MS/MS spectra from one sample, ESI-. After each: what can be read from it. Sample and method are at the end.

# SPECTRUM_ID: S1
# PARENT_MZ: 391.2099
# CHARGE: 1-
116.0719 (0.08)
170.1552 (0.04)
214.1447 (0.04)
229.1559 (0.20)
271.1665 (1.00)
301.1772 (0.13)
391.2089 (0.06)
Neutral losses: C6H10O5 to 229.1559. Fragments with one fitting formula: 116.0719 C5H10NO2-. Ranked ion formulas (unconfirmed): C17H31N2O8- (90% of fragment height). Eluted at 3.6 min. Energy setting: 30.

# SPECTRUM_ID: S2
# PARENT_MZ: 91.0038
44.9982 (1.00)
Composition C2H3O4-; not identified further. This scan alone may not settle the call. Estimated probability 0.96. Eluted at 3.6 min. Energy setting: 30.
Peak assignments: 44.9982 CHO2- (CH2O2 lost)

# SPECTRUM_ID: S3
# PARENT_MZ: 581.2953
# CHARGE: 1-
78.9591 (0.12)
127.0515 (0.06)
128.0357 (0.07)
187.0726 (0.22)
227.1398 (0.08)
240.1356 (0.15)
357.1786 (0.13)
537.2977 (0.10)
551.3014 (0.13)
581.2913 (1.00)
Fragments with one fitting formula: 128.0357 C5H6NO3-, 127.0515 C5H7N2O2-. Eluted at 3.6 min. Energy setting: 30.

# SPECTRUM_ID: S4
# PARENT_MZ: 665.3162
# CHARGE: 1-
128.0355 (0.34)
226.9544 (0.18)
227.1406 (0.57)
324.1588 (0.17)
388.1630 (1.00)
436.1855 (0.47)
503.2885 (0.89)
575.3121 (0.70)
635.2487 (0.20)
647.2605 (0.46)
Fragments with one fitting formula: 128.0355 C5H6NO3-. Eluted at 3.6 min. Energy setting: 30.

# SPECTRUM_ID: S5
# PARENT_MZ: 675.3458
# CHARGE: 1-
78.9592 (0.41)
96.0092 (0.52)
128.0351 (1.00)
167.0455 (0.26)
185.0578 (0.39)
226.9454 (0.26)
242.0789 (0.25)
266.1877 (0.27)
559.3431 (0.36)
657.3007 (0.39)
Fragments with one fitting formula: 128.0351 C5H6NO3-, 96.0092 C4H2NO2-. Eluted at 3.6 min. Energy setting: 30.

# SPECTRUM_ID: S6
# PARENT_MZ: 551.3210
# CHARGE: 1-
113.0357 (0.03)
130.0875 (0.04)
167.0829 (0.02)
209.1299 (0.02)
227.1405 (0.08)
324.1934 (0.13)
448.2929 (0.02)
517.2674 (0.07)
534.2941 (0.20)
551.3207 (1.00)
[M-H]- of C26H44N6O7; a weak lead is CCC(C)C(NC(=O)C(N)CC(N)=O)C(=O)N1CCCC1C(=O)N1CCCC1C(=O)NC(CC(C)C)C(=O)O or something close to it. Likely class: Polypeptides. Estimated probability 0.51. Eluted at 3.6 min. Energy setting: 30.
Structure candidates for C26H44N6O7 [M-H]-, most likely first: CCC(C)C(NC(=O)C(N)CC(N)=O)C(=O)N1CCCC1C(=O)N1CCCC1C(=O)NC(CC(C)C)C(=O)O (10%) | not listed (90%)
Peak assignments: 113.0357 C4H5N2O2- | 130.0875 C6H12NO2- | 167.0829 C8H11N2O2- | 209.1299 C11H17N2O2- | 227.1405 C11H19N2O3- | 324.1934 C16H26N3O4- | 448.2929 C23H38N5O4- (C3H5NO3 lost) | 534.2941 C26H40N5O7- (NH3 lost) | 551.3207 C26H43N6O7- precursor

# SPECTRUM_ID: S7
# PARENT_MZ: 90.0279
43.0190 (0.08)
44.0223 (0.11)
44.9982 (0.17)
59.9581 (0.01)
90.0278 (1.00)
Composition C3H5O3-; not identified further. What was isolated is the M+1 isotope of that ion. Estimated probability 0.98. Eluted at 3.6 min. Energy setting: 30.

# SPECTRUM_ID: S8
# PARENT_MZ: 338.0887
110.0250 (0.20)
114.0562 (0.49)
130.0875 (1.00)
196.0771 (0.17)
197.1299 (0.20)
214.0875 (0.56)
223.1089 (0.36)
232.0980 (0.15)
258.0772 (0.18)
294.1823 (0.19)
Composition C15H16NO8-; not identified further. The spectrum may be mixed. Eluted at 3.6 min. Energy setting: 30.

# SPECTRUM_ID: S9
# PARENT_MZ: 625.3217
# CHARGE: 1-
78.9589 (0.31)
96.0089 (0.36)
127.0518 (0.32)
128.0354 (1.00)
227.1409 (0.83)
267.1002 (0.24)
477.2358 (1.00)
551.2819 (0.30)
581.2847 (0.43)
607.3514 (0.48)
Fragments with one fitting formula: 128.0354 C5H6NO3-, 127.0518 C5H7N2O2-, 96.0089 C4H2NO2-. Ranked ion formulas (unconfirmed): C26H50N4O11P- (85% of fragment height). Eluted at 3.7 min. Energy setting: 30.

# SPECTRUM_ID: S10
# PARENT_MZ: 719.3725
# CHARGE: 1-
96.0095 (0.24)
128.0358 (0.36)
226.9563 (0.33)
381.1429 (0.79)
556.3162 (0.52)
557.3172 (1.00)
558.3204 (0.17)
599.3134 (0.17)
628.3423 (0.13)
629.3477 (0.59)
Fragments with one fitting formula: 128.0358 C5H6NO3-, 96.0095 C4H2NO2-. Eluted at 3.7 min. Energy setting: 30.

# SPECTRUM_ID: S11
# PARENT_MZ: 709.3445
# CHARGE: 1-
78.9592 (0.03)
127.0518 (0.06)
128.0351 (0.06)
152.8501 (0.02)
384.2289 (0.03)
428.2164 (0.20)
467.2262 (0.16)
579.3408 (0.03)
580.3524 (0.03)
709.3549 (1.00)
Fragments with one fitting formula: 128.0351 C5H6NO3-, 127.0518 C5H7N2O2-. Eluted at 3.7 min. Energy setting: 30.

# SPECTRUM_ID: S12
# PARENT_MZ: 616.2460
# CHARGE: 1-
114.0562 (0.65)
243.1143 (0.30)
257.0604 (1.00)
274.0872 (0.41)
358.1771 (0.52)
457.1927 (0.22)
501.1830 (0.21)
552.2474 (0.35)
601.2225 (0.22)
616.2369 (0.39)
Ion C29H38N5O8S-, likely [M-H]- of C29H39N5O8S; structure open. Estimated probability 0.79. Eluted at 3.7 min. Energy setting: 30.
Structure candidates for C29H39N5O8S [M-H]-, most likely first: CS(=O)CCC(NC(=O)C1CCC(=O)N1)C(=O)N1CCCC1C(=O)NC(Cc1ccccc1)C(=O)N1CCCC1C(=O)O (in silico) (17%) | not listed (83%)
Peak assignments: 114.0562 C5H8NO2- | 243.1143 C14H15N2O2- | 552.2474 C28H34N5O7- (CH4OS lost) | 601.2225 C28H35N5O8S-•

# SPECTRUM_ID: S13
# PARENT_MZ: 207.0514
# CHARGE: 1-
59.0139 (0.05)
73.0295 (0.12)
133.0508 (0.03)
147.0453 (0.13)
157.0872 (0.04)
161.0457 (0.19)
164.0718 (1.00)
Composition C7H11O7-; not identified further. Some main peaks are unassigned, so the spectrum may be mixed. Eluted at 3.7 min. Energy setting: 30.

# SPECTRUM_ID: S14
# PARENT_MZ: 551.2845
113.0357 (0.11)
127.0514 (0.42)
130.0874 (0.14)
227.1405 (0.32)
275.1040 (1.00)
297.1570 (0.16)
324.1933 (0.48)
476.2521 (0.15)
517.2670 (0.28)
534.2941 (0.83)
Ion C25H39N6O8-, likely [M-H]- of C25H40N6O8; structure open. This scan alone may not settle the call. Estimated probability 0.93. The spectrum may be mixed. Eluted at 3.7 min. Energy setting: 30.
Peak assignments: 113.0357 C4H5N2O2- | 127.0514 C5H7N2O2- | 130.0874 C6H12NO2- | 227.1405 C11H19N2O3- | 275.1040 C14H15N2O4- | 297.1570 C13H21N4O4- | 324.1933 C16H26N3O4- | 476.2521 C23H34N5O6- (C2H5NO2 lost)

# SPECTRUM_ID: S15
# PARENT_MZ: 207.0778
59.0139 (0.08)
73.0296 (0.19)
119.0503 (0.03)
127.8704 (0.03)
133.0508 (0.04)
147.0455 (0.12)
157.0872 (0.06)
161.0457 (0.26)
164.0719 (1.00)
[M-H]- of C10H12N2O3; best candidate, uncertain: N-carbamoylphenylalanine, NC(=O)NC(Cc1ccccc1)C(=O)O. Estimated probability 0.68. The spectrum may be mixed. Eluted at 3.7 min. Energy setting: 30.
Structure candidates for C10H12N2O3 [M-H]-, most likely first: N-carbamoylphenylalanine, NC(=O)NC(Cc1ccccc1)C(=O)O (68%) | not listed (32%)
Peak assignments: 59.0139 C2H3O2- (C8H8N2O lost) | 73.0296 C3H5O2- (C7H6N2O lost) | 147.0455 C9H7O2- (CH4N2O lost) | 164.0719 C9H10NO2- (HNCO lost)

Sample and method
Organism: Lacticaseibacillus casei
MS platform: Thermo Orbitrap Exploris 120
Sample: treatment: hydrogen peroxide oxidative stress; genotype: evolved strain; dose: 1.5 mM; time: 2 hours; method: negative ion mode, reversed phase; medium: MRS; material: bacterial cells
Title: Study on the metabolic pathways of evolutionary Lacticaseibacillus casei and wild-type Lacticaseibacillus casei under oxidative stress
